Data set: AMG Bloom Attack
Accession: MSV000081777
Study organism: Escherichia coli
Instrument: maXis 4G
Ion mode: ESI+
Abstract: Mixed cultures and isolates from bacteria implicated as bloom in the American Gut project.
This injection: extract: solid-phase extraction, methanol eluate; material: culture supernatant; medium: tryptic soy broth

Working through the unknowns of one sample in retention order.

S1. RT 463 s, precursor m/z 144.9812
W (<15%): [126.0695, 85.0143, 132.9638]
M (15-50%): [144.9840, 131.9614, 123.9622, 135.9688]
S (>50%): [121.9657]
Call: Reads as inorganic or metal-containing ion.

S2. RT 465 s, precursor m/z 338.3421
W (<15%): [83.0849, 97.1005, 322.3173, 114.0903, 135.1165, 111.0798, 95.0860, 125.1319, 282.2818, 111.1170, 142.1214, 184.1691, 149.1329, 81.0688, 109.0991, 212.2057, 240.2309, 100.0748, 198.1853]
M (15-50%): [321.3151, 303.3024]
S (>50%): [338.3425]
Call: A weak lead: FA 22:1 amide, C22H43NO, [M+H]+.
Peaks: 81.0688 = C6H9+ | 83.0849 = C6H11+ | 95.0860 = C7H11+ | 97.1005 = C7H13+ | 100.0748 = C5H10NO+ | 111.0798 = C7H11O+ | 111.1170 = C8H15+ | 114.0903 = C6H12NO+ | 125.1319 = C9H17+ | 135.1165 = C10H15+ | 142.1214 = C8H16NO+ | 149.1329 = C11H17+ | 184.1691 = C11H22NO+ | 198.1853 = C12H24NO+ | 240.2309 = C15H30NO+ | 321.3151 = C22H41O+ | 338.3425 = C22H44NO+ precursor

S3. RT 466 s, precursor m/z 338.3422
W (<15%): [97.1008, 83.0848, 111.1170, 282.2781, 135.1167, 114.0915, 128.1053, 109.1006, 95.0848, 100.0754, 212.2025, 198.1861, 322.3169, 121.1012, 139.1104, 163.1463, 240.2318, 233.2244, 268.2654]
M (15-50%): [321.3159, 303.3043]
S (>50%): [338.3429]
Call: A weak lead: FA 22:1 amide, C22H43NO, [M+H]+.
Peaks: 83.0848 = C6H11+ | 95.0848 = C7H11+ | 97.1008 = C7H13+ | 100.0754 = C5H10NO+ | 109.1006 = C8H13+ | 111.1170 = C8H15+ | 114.0915 = C6H12NO+ | 121.1012 = C9H13+ | 135.1167 = C10H15+ | 240.2318 = C15H30NO+ | 282.2781 = C18H36NO+ | 303.3043 = C22H39+ | 321.3159 = C22H41O+ | 338.3429 = C22H44NO+ precursor

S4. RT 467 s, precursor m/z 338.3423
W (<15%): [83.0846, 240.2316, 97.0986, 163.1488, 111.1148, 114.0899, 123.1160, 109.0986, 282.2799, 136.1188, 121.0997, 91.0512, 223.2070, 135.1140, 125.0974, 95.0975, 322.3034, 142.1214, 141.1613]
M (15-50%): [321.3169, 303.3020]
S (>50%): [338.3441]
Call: Precursor loses C4H8 to 282.2799. Low-mass fragments fit 123.1160 C9H15+.

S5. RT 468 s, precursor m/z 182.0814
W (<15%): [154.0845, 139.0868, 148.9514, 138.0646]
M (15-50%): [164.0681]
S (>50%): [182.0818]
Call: Tentative composition C9H12NO3+.

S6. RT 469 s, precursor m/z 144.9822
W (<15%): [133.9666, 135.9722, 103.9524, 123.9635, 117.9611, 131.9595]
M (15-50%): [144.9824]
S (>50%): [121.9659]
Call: Tentative composition C2H7ClO3P+. A better scan would help confirm this. Much of the strong signal is not assigned to this ion.

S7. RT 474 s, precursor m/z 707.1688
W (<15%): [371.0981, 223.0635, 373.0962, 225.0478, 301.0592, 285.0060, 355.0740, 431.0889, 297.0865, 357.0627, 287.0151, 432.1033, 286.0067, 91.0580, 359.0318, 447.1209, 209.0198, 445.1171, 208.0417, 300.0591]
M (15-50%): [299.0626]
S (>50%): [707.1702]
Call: No confident match or formula.

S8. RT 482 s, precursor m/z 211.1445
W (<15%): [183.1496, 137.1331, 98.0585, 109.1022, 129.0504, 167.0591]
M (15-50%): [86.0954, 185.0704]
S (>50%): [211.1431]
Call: Tentative composition C11H19N2O2+.
Ranked candidates for C11H18N2O2 [M+H]+: 0.14 CCCCC1NC(=O)C2CCCN2C1=O | 0.08 Cyclo(proline-leucine), CC(C)CC1NC(=O)C2CCCN2C1=O | 0.78 none of these
Peaks: 86.0954 = C5H12N+ | 137.1331 = C10H17+ | 183.1496 = C10H19N2O+ | 211.1431 = C11H19N2O2+ precursor

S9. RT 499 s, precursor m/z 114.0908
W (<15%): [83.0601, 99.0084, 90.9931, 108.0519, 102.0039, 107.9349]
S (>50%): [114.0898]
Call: The ion is C6H12NO+. A better scan would help confirm this.

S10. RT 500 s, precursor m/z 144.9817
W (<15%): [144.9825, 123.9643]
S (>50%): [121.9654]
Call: Reads as inorganic or metal-containing ion.

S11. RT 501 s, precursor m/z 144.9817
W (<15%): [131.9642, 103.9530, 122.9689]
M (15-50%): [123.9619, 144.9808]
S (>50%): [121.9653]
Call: Reads as inorganic or metal-containing ion.

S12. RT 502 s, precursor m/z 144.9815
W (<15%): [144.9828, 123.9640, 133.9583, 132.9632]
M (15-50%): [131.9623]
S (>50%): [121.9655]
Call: Reads as inorganic or metal-containing ion.

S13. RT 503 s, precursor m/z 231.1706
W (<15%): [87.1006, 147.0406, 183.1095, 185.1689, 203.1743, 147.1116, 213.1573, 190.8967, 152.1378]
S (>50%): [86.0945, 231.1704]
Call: C11H23N2O3+; most likely C11H22N2O3 as [M+H]+. No structure assigned. Much of the strong signal is not assigned to this ion.

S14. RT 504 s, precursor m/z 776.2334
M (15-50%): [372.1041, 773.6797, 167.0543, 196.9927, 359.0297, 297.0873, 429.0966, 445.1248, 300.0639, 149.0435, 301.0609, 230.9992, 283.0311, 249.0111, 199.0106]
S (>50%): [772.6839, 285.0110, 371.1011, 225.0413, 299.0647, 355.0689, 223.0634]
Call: Reads as siloxane background ion. A better scan would help confirm this.

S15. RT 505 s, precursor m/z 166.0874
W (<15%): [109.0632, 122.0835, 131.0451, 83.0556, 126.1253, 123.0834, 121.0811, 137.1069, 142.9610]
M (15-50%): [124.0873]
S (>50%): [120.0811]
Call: Precursor loses CH2O2 to 120.0811. Low-mass fragments fit 120.0811 C8H10N+.
